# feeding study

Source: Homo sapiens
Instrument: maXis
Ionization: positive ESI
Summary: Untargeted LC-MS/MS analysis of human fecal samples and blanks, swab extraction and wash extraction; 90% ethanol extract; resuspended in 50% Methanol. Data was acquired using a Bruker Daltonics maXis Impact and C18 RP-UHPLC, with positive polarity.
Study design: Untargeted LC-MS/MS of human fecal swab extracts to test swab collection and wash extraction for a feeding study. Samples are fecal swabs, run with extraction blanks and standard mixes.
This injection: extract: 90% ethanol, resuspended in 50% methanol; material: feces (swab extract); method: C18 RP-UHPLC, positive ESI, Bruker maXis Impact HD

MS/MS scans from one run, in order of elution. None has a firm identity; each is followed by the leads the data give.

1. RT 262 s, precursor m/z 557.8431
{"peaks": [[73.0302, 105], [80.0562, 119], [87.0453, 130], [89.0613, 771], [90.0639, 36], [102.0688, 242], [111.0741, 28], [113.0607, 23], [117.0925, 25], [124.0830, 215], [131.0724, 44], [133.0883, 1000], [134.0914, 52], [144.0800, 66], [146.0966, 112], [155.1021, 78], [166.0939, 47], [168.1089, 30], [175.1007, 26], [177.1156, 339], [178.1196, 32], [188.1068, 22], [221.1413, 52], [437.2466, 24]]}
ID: By mass alone: 89.0613 C4H9O2+, 87.0453 C4H7O2+.

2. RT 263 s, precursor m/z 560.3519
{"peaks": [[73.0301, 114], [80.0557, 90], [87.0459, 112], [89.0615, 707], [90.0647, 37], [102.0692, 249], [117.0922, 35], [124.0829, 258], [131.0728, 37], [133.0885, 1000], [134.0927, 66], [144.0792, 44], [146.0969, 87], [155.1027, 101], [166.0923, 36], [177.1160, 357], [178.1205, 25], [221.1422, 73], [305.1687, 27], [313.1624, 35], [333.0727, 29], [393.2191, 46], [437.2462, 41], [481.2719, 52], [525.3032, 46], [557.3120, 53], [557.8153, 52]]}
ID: By mass alone: 146.0969 C10H12N+, 73.0301 C3H5O2+.

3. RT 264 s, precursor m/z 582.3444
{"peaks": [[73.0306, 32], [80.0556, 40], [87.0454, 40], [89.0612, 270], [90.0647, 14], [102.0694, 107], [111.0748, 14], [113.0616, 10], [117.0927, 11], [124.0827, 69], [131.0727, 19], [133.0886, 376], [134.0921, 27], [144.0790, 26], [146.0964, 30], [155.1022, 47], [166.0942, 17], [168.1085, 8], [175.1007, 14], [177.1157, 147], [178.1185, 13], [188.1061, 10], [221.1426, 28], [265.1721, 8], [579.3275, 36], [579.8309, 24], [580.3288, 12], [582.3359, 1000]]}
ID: By mass alone: 89.0612 C4H9O2+, 87.0454 C4H7O2+.

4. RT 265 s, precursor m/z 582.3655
{"peaks": [[73.0293, 81, "C3H5O2+"], [80.0561, 113], [87.0455, 123, "C4H7O2+"], [89.0613, 808], [102.0696, 259], [111.0754, 55], [115.0776, 28], [117.0930, 52], [124.0834, 274], [131.0727, 42], [133.0886, 1000], [134.0923, 50], [144.0798, 41, "C10H10N+"], [146.0965, 84, "C10H12N+"], [155.1022, 95], [166.0951, 41], [175.1011, 38], [177.1155, 340], [178.1170, 34], [221.1437, 61], [393.2175, 36], [437.2461, 32], [481.2753, 49, "C26H41O8+"], [525.2970, 42], [569.3304, 34], [579.3273, 65], [579.8289, 51], [580.3268, 38]]}
ID: Best ion formula, uncertain: C31H52NO9+. A better scan would help confirm this.

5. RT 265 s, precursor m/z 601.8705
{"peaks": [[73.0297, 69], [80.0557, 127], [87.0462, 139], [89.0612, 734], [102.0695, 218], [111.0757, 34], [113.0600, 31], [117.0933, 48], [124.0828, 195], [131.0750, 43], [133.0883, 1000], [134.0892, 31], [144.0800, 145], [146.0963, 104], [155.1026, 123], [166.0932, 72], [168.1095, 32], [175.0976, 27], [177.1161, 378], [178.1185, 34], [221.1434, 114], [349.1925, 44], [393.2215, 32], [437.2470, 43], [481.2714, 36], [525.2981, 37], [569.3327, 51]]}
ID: By mass alone: 89.0612 C4H9O2+, 73.0297 C3H5O2+.

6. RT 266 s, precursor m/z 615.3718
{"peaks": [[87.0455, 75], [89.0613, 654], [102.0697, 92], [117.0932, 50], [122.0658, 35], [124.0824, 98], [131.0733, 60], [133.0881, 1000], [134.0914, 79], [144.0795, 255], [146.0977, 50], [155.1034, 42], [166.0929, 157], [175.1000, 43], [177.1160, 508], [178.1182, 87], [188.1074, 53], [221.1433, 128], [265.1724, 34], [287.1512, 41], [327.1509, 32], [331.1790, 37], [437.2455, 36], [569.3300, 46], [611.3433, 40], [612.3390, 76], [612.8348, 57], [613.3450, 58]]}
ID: By mass alone: 89.0613 C4H9O2+, 87.0455 C4H7O2+.

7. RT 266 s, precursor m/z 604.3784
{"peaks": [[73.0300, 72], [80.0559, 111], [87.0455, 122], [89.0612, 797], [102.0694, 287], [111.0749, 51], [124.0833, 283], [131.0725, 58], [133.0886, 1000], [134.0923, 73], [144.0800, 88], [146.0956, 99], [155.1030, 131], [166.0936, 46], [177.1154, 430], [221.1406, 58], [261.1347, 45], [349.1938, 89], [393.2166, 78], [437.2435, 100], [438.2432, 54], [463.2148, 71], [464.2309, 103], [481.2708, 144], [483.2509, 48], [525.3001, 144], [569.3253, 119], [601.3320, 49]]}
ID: By mass alone: 89.0612 C4H9O2+, 87.0455 C4H7O2+, 73.0300 C3H5O2+.

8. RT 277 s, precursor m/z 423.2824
{"peaks": [[105.0727, 171], [121.1035, 166], [123.0849, 240], [145.1041, 242], [157.1040, 194], [169.0912, 434], [197.1386, 319], [209.1382, 273, "C9H21O5+"], [211.1517, 175], [213.1690, 184], [225.1678, 184], [241.1276, 271], [243.1419, 372], [251.1859, 242, "C12H27O5+"], [253.2026, 391], [323.2428, 175], [327.2354, 190, "C22H31O2+"], [333.2286, 268], [339.2389, 188], [341.2541, 169], [351.2385, 1000], [352.2457, 412, "C20H34NO4+"], [369.2510, 958], [370.2524, 315], [387.2621, 631, "C23H35N2O3+"], [388.2637, 231], [405.2733, 555, "C23H37N2O4+"], [406.2731, 190]]}
ID: Best ion formula, uncertain: C23H39N2O5+. The call may need more than this one scan.
